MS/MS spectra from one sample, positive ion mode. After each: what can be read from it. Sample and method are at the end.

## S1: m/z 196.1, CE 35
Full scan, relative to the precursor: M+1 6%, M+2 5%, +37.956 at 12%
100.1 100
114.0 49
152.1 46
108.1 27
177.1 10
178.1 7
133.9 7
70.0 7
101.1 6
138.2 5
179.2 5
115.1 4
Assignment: Best ion formula, uncertain: C6H14NO4S+. The call may need more than this one scan. Elutes at 6.8 min.

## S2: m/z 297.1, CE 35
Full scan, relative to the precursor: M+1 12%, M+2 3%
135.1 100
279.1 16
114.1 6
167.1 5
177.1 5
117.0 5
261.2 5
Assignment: Best ion formula, uncertain: C15H21O6+. The call may need more than this one scan. Elutes at 6.9 min.

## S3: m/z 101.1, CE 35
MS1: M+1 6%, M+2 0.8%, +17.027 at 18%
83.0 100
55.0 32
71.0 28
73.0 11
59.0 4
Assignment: Best ion formula, uncertain: C5H9O2+. This ion alone may not settle the call. Elutes at 6.9 min.

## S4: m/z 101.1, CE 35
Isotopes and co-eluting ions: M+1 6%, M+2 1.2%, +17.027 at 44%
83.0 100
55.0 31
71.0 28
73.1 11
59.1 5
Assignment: Best ion formula, uncertain: C5H9O2+. This ion alone may not settle the call. Elutes at 7.0 min.

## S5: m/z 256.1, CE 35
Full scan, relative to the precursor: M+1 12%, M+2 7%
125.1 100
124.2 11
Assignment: Ion formula C11H14NO6+; adduct and structure open. A better scan would help confirm this. Elutes at 7.0 min.

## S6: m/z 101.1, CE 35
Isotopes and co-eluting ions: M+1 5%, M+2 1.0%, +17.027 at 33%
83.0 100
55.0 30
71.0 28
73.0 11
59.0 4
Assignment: Best ion formula, uncertain: C5H9O2+. This ion alone may not settle the call. Elutes at 7.0 min.

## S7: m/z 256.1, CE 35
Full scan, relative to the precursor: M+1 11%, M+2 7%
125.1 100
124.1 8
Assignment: Ion formula C11H14NO6+; adduct and structure open. A better scan would help confirm this. Elutes at 7.0 min.

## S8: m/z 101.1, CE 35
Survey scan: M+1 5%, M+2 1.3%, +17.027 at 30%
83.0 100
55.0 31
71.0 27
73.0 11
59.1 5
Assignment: Best ion formula, uncertain: C5H9O2+. This ion alone may not settle the call. Elutes at 7.0 min.

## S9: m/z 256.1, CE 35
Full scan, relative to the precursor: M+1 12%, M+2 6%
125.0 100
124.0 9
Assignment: Ion formula C11H14NO6+; adduct and structure open. A better scan would help confirm this. Elutes at 7.0 min.

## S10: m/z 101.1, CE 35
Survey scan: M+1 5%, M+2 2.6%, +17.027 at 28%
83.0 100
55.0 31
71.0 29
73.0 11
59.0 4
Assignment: Best ion formula, uncertain: C5H9O2+. This ion alone may not settle the call. Elutes at 7.0 min.

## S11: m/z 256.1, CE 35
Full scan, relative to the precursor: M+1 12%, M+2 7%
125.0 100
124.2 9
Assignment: Ion formula C11H14NO6+; adduct and structure open. A better scan would help confirm this. Elutes at 7.1 min.

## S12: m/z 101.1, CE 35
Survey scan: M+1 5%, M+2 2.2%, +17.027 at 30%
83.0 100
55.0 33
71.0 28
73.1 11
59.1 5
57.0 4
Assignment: Best ion formula, uncertain: C5H9O2+. The call may need more than this one scan. Elutes at 7.1 min.

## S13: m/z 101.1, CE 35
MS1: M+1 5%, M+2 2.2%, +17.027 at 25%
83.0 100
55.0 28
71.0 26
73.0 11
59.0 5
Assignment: Best ion formula, uncertain: C5H9O2+. This ion alone may not settle the call. Elutes at 7.1 min.

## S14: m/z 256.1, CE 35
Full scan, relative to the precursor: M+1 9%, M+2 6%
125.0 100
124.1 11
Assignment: Ion formula C11H14NO6+; adduct and structure open. A better scan would help confirm this. Elutes at 7.1 min.

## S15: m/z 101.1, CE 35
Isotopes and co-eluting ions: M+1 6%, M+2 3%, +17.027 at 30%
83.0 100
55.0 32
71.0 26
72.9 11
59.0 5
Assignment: Best ion formula, uncertain: C5H9O2+. This ion alone may not settle the call. Elutes at 7.1 min.

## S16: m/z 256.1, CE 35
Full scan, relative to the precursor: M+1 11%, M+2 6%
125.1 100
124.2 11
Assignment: Ion formula C11H14NO6+; adduct and structure open. A better scan would help confirm this. Elutes at 7.1 min.

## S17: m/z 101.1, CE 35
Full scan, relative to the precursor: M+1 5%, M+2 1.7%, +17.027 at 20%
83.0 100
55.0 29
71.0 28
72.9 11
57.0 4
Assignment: Best ion formula, uncertain: C5H9O2+. This ion alone may not settle the call. Elutes at 7.1 min.

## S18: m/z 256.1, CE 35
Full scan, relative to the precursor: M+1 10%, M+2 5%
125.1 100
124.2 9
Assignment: Ion formula C11H14NO6+; adduct and structure open. A better scan would help confirm this. Elutes at 7.2 min.

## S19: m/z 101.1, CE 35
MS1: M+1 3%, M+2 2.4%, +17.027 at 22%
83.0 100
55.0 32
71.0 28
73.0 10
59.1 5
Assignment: Best ion formula, uncertain: C5H9O2+. The call may need more than this one scan. Elutes at 7.2 min.

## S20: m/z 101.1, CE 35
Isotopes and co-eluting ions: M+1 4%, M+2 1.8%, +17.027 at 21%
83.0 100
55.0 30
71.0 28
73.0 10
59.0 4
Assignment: Best ion formula, uncertain: C5H9O2+. The call may need more than this one scan. Elutes at 7.2 min.

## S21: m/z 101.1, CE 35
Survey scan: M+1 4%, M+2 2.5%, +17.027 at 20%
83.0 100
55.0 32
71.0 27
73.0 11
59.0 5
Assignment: Best ion formula, uncertain: C5H9O2+. The call may need more than this one scan. Elutes at 7.2 min.

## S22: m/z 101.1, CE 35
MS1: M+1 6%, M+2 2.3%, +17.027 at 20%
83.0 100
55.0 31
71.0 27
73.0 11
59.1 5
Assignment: Best ion formula, uncertain: C5H9O2+. This ion alone may not settle the call. Elutes at 7.3 min.

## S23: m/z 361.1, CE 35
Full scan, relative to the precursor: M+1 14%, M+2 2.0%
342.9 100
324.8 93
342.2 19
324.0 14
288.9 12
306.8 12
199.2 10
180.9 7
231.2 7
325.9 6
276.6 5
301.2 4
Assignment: Best ion formula, uncertain: C14H26NaO9+. The call may need more than this one scan. Elutes at 7.3 min.

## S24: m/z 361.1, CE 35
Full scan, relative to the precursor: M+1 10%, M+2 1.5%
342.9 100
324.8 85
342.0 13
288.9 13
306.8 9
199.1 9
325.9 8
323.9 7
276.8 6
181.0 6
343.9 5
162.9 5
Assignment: Best ion formula, uncertain: C14H26NaO9+. The call may need more than this one scan. Elutes at 7.3 min.

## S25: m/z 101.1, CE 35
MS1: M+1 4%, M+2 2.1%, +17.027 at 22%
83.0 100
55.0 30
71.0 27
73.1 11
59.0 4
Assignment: Best ion formula, uncertain: C5H9O2+. The call may need more than this one scan. Elutes at 7.3 min.

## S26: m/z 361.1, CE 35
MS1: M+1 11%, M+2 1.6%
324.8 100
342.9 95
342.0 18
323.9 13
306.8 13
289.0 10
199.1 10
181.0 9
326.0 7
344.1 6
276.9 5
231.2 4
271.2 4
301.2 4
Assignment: Best ion formula, uncertain: C14H26NaO9+. The call may need more than this one scan. Elutes at 7.3 min.

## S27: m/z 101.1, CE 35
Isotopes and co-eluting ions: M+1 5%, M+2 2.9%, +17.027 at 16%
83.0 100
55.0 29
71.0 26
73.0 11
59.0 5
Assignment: Best ion formula, uncertain: C5H9O2+. The call may need more than this one scan. Elutes at 7.3 min.

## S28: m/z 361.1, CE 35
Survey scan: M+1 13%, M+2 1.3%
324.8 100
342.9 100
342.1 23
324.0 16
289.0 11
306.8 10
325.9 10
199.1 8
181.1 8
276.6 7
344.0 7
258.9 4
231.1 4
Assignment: Best ion formula, uncertain: C14H26NaO9+. The call may need more than this one scan. Elutes at 7.4 min.

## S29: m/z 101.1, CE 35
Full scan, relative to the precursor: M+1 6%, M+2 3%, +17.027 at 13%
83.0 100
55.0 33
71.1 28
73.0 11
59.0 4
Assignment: Best ion formula, uncertain: C5H9O2+. The call may need more than this one scan. Elutes at 7.4 min.

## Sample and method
Listed for the study as a whole: Physcomitrium patens, blank sample
MS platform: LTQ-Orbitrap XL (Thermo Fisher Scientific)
Sample metadata: strain: Gransden; tissue: gametophore; treatment: 15N treatment
Project: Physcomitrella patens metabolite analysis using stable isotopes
